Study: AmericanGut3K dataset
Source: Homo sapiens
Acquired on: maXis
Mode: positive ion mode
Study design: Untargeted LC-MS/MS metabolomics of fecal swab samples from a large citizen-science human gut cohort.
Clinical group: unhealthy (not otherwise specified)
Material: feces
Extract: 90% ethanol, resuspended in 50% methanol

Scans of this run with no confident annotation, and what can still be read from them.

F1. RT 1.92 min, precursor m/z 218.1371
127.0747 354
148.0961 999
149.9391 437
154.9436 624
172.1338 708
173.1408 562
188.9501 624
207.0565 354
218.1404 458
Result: Tentative composition C10H20NO4+. This scan alone may not settle the call. Estimated probability 0.83.

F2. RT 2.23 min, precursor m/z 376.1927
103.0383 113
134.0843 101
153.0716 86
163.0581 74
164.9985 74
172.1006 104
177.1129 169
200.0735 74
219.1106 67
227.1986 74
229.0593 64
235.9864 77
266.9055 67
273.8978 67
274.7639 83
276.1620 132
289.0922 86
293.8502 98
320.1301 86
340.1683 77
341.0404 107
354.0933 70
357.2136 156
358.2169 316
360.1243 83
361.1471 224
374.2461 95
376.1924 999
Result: Precursor loses C4H8 to 320.1301. By mass alone: 103.0383 C4H7O3+.

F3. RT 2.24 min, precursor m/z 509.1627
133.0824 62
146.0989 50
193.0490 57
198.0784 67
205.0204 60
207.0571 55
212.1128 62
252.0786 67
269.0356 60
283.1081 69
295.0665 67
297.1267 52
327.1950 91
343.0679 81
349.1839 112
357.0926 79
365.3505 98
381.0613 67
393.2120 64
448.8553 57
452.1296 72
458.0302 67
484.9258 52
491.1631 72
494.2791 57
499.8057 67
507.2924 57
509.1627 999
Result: Tentative composition C22H30NaO12+. This scan alone may not settle the call.
